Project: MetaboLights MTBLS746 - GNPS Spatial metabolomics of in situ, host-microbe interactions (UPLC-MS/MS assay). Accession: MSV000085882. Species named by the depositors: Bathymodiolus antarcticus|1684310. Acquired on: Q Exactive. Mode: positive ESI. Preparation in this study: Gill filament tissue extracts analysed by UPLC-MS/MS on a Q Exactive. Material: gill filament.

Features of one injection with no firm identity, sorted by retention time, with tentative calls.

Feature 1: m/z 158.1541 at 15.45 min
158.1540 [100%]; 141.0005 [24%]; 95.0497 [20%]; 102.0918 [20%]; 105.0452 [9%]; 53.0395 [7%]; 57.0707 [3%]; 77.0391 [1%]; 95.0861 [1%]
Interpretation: Ion C9H20NO+, likely [M+H]+ of C9H19NO; structure open.

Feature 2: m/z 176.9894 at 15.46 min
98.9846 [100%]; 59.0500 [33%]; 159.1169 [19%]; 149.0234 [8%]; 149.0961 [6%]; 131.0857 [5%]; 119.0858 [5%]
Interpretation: No confident formula. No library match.

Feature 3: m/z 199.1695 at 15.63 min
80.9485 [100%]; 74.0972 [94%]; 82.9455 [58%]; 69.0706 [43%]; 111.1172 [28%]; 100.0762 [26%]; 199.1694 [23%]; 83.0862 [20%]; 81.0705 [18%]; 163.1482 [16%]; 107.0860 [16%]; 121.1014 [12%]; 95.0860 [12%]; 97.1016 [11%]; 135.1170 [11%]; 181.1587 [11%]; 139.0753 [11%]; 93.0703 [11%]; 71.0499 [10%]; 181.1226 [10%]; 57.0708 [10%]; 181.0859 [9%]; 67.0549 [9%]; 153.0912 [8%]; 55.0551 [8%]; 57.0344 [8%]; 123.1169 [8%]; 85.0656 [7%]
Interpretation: Ion C12H23O2+, likely [M+H]+ of C12H22O2; structure open.

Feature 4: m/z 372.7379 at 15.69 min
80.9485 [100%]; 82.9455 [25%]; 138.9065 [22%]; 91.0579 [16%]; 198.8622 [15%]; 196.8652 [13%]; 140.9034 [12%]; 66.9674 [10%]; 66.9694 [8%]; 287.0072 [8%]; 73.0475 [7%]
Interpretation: Reads as inorganic or metal-containing ion. (p = 0.80)

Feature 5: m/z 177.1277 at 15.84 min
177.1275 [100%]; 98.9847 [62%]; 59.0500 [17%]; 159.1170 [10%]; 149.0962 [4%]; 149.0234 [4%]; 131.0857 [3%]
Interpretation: The ion is C12H17O+.

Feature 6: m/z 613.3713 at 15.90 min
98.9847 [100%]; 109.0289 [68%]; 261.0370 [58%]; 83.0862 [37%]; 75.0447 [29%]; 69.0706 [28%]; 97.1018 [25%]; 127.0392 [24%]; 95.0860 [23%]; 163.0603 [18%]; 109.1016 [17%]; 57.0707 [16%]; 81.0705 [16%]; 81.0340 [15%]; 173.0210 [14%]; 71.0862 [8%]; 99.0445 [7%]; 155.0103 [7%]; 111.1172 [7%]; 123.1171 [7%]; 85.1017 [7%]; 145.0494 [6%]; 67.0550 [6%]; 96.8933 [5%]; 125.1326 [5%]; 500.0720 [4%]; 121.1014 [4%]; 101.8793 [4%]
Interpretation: Fragments with one fitting formula: 127.0392 C6H7O3+, 125.1326 C9H17+, 123.1171 C9H15+, 111.1172 C8H15+, 109.1016 C8H13+, 109.0289 C6H5O2+, 99.0445 C5H7O2+, 97.1018 C7H13+, 95.0860 C7H11+, 85.1017 C6H13+, 83.0862 C6H11+, 81.0705 C6H9+, 81.0340 C5H5O+, 75.0447 C3H7O2+, 71.0862 C5H11+, 69.0706 C5H9+, 67.0550 C5H7+, 57.0707 C4H9+. Formula candidates: C29H58O11P+ (100% of fragment height); C34H54NaO8+ (100% of fragment height). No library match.

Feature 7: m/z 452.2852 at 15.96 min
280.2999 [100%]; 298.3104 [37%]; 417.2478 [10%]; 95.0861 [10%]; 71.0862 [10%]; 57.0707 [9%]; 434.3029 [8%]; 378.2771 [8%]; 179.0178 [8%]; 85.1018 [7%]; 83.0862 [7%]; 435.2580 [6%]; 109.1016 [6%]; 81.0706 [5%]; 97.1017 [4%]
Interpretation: Ion formula probably C21H42NO9+. (p = 0.57).
Peak formulas, by exact mass: 109.1016 C8H13+; 97.1017 C7H13+; 95.0861 C7H11+; 85.1018 C6H13+; 83.0862 C6H11+; 81.0706 C6H9+; 71.0862 C5H11+; 57.0707 C4H9+

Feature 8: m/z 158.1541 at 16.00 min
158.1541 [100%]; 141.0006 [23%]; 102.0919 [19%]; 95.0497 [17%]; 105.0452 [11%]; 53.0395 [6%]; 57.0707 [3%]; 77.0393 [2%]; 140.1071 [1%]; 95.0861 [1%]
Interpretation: Ion C9H20NO+, likely [M+H]+ of C9H19NO; structure open.

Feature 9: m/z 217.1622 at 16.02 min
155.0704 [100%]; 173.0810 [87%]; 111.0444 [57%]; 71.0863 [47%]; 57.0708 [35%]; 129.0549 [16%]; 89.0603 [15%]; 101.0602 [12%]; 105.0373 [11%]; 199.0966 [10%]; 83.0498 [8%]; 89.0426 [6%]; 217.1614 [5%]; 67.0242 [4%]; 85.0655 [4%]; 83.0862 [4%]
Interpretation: Fragments with one fitting formula: 71.0863 C5H11+. No confident formula. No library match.

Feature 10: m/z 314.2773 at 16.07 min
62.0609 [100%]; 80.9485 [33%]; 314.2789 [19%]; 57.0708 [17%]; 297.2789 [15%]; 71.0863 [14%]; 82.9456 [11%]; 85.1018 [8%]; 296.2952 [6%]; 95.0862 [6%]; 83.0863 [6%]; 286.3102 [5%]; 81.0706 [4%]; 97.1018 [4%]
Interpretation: Fragments with one fitting formula: 95.0862 C7H11+, 85.1018 C6H13+, 83.0863 C6H11+, 71.0863 C5H11+, 62.0609 C2H8NO+. No confident formula. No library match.

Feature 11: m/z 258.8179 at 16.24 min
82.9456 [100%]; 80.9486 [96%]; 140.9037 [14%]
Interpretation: Reads as inorganic or metal-containing ion. (p = 0.80)

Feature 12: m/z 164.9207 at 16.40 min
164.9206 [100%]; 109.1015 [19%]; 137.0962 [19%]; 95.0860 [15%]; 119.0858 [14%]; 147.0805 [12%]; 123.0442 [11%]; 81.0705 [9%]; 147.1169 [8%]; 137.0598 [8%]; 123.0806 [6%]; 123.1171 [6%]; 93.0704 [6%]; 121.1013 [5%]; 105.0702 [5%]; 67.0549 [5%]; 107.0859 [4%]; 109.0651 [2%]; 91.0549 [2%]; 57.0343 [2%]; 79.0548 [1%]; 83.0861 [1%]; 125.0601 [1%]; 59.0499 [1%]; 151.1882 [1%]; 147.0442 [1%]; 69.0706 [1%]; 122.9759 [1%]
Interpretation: No confident formula. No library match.

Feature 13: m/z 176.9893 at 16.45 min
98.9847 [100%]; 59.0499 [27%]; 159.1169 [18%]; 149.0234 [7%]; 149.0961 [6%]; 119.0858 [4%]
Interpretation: No confident formula. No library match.

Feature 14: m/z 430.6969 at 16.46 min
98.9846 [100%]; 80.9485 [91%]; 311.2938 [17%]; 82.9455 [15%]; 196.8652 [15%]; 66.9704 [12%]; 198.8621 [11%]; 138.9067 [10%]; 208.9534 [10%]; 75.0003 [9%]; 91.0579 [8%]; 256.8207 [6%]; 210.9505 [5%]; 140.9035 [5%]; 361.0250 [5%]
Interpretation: Reads as inorganic or metal-containing ion. (p = 0.80)

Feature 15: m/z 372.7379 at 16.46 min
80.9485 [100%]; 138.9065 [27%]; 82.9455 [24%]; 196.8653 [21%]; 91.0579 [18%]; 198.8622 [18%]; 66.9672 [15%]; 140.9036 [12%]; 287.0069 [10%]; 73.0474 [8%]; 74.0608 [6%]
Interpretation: Reads as inorganic or metal-containing ion. (p = 0.80)
